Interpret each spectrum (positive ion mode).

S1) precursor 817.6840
184.074 100 C5H15NO4P+
239.238 15 C16H31O+
675.627 13
487.897 13
151.163 13
213.085 13 C9H13N2O4+
265.257 12
279.261 12
428.263 12
512.930 11
162.952 10
357.176 10
601.523 10
563.509 10
744.557 10
577.532 10
799.668 10 C46H92N2O6P+ (loss of H2O)
302.836 9
Annotation?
Likely the lipid PC O-38:2 (C46H90NO7P, [M+NH4]+). This scan alone may not settle the call. Confidence 0.70. Observed at 453 s.

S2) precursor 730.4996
184.073 100 C5H15NO4P+
591.528 29
592.524 24
87.044 11 C4H7O2+
193.230 11
406.213 9
689.016 9
185.080 9 C9H13O4+
603.347 9
134.041 8
279.267 8 C19H35O+
644.010 8
175.031 8
380.705 8
124.998 8
462.343 8
593.544 8
95.084 8
Annotation?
Likely the lipid PS 33:1 (C39H74NO10P, [M+H-H2O]+). Confidence 0.74. Observed at 447 s.

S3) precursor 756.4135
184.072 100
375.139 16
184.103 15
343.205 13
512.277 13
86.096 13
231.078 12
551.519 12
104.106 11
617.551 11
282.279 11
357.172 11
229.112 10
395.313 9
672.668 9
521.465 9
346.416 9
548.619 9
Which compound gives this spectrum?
Low-mass fragments fit 104.106 C5H14NO+, 86.096 C5H12N+. Observed at 445 s.

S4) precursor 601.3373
341.304 100 C21H41O3+
173.027 23
123.119 20
341.349 18
100.022 15
343.242 13 C19H36O3P+
421.272 13 C21H42O6P+
435.319 12
156.014 12
85.099 11
331.142 11
281.158 11 C12H25O7+
319.270 11
184.186 11
277.944 10
117.052 9
117.091 9 C6H13O2+
242.295 9
Best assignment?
Tentatively the lipid LPI 18:0 (C27H53O12P, [M+H]+). Confidence 0.57. Observed at 425 s.

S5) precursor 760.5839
184.073 100 C5H15NO4P+
219.082 14
140.066 13
146.984 11 C4H4O4P+
133.968 11
164.922 10
601.323 10
264.105 10
200.098 10
720.023 9
514.954 9
253.166 9
265.257 9
349.665 8
585.223 8
136.072 8
437.195 8
617.566 8 C37H78O4P+
Which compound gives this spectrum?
Likely formula C42H82NO8P ([M+H]+, ion C42H83NO8P+). Likely class: Glycerophospholipids. Confidence 0.78. Observed at 384 s.

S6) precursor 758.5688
184.073 100 C5H15NO4P+
185.077 11
184.113 6 C13H14N+
758.574 5 precursor
490.652 5
125.000 5 C2H6O4P+
107.121 4
445.148 4
321.226 4
171.912 4
460.729 4
86.096 4 C5H12N+
298.877 4
257.145 4
723.589 4
419.191 4
725.548 4
84.041 4
Annotation?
Likely formula C42H80NO8P ([M+H]+, ion C42H81NO8P+). Likely class: Glycerophospholipids. Confidence 0.93. Observed at 469 s.

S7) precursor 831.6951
184.074 100
770.974 13
687.629 12
336.203 10
131.030 10
246.065 10
211.166 9
272.831 9
450.744 9
252.272 9
690.627 9
575.513 9 C34H72O4P+
203.101 8 C8H15N2O4+
277.212 8 C13H29N2O4+
186.046 8
567.496 8
185.073 8
259.964 8
Which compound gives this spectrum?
Best ion formula, uncertain: C47H96N2O7P+. Observed at 446 s.

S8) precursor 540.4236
340.322 100 C21H42NO2+
264.268 43 C18H34N+
283.262 39 C18H35O2+
341.322 27
102.089 22
265.269 18
123.118 18 C9H15+
282.278 17 C18H36NO+
540.429 16 precursor
366.342 14
340.376 13
111.095 12
258.789 11
119.041 11
240.250 11
284.259 11 C17H34NO2+
124.119 10
226.947 10
Which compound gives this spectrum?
Best ion formula, uncertain: C31H58NO6+. This scan alone may not settle the call. Confidence 0.84. Observed at 470 s.

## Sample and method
Organism listed for the study: Homo sapiens
Acquired on: maXis
Preparation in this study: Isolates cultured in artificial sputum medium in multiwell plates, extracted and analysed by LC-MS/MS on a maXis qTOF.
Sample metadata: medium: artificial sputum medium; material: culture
Project: CF Strains ASM Media
